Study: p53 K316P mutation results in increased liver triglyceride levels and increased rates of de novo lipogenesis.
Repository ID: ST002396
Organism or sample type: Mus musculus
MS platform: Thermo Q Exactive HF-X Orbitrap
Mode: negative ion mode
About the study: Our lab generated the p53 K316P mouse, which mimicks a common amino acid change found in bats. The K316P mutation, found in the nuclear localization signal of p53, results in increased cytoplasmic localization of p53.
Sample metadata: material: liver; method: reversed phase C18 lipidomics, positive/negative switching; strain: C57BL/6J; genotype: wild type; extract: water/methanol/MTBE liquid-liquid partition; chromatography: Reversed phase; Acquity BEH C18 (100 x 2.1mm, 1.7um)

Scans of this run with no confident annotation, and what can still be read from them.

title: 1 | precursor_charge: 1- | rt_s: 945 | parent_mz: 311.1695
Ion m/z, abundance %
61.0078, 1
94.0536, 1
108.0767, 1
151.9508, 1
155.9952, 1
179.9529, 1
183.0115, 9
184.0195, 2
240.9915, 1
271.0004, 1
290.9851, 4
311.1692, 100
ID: C17H27O3S-; most likely C17H28O3S as [M-H]-. No structure assigned.

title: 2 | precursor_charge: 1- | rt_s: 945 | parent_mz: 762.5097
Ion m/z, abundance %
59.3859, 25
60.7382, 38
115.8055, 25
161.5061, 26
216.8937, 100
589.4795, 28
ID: Tentative composition C43H73NO8P-. This scan alone may not settle the call. Much of the strong signal is not assigned to this ion.

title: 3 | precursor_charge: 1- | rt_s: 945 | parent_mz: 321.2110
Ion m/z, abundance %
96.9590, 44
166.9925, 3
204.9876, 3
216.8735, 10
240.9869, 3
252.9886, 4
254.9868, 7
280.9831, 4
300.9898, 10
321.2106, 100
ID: C16H33O4S-; most likely C16H34O4S as [M-H]-. No structure assigned.

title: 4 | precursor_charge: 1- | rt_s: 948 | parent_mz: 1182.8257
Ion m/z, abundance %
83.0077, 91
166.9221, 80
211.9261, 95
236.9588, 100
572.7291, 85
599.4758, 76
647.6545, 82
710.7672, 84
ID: Tentative composition C62H108N11O11-. This ion alone may not settle the call. Much of the strong signal is not assigned to this ion.

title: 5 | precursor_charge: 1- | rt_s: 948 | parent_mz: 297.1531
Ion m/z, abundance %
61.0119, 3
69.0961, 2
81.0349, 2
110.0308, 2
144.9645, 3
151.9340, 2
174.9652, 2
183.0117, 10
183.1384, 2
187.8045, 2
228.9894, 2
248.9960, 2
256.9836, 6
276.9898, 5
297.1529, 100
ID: C16H25O3S-; most likely C16H26O3S as [M-H]-. No structure assigned.

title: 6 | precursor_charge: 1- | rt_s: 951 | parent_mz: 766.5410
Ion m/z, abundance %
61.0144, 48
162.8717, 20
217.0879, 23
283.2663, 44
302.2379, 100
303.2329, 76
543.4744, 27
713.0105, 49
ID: Likely the lipid PE 38:4 (C43H78NO8P, [M-H]-). Estimated probability 0.80.
Peak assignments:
- 303.2329 C20H31O2-
- 283.2663 C18H35O2-
- 217.0879 C13H13O3-

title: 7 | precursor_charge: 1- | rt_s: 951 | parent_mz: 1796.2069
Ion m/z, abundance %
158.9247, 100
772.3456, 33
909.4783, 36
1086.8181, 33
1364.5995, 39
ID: Tentative composition C94H177N2O25P2-. This scan alone may not settle the call. Much of the strong signal is not assigned to this ion.

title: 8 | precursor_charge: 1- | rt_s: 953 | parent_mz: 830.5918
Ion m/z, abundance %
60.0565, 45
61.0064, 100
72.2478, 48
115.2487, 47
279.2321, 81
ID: Tentative composition C45H85NO10P-. Much of the strong signal is not assigned to this ion.

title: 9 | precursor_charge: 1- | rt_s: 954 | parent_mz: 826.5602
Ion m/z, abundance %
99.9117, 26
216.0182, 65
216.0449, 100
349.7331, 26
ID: C45H81NO10P-; most likely C43H78NO8P as [M+CH3COO]-. No structure assigned.

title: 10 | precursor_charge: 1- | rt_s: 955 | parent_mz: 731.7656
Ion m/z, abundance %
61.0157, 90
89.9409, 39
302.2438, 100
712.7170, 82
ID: Tentative composition C50H99O2-. Much of the strong signal is not assigned to this ion.

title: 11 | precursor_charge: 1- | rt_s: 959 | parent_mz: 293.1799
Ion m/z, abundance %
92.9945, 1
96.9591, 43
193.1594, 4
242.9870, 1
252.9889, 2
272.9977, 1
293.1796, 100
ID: C14H29O4S-; most likely C14H30O4S as [M-H]-. No structure assigned.

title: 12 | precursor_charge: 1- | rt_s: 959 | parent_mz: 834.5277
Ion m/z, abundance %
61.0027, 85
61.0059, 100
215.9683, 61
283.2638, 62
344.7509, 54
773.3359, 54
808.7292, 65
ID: Tentative composition C46H77NO10P-. This scan alone may not settle the call. Much of the strong signal is not assigned to this ion.

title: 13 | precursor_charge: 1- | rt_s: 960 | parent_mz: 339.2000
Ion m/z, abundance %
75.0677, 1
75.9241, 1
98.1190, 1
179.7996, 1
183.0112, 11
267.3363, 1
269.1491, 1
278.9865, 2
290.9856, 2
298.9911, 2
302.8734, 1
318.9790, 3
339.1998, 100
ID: C19H31O3S-; most likely C19H32O3S as [M-H]-. No structure assigned.

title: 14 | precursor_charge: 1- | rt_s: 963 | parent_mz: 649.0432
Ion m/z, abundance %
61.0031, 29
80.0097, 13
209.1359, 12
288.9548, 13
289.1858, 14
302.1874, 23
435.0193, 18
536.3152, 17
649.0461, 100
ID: Reads as inorganic or metal-containing ion. This scan alone may not settle the call. Estimated probability 0.78.

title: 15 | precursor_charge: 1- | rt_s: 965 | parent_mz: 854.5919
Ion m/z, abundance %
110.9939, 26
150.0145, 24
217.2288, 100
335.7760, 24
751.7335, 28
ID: Tentative composition C47H85NO10P-. Much of the strong signal is not assigned to this ion.

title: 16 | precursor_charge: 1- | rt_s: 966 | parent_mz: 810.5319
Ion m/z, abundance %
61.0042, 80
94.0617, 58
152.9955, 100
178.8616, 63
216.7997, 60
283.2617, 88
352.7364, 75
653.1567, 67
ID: Tentative composition C44H77NO10P-. This scan alone may not settle the call. Much of the strong signal is not assigned to this ion.

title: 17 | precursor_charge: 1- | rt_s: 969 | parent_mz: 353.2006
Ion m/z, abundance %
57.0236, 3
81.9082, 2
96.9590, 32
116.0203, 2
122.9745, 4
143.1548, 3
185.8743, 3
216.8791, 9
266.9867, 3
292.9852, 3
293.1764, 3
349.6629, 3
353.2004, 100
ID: The ion is C16H33O6S-. This ion alone may not settle the call.

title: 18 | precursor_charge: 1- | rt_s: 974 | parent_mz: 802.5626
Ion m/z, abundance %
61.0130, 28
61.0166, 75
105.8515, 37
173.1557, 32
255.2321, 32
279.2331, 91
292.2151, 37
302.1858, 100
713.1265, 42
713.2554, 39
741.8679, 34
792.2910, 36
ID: Tentative composition C43H81NO10P-.

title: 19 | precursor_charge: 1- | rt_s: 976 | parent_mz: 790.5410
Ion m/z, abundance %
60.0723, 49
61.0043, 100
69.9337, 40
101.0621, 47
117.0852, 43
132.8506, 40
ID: Tentative composition C45H77NO8P-. This ion alone may not settle the call. Much of the strong signal is not assigned to this ion.
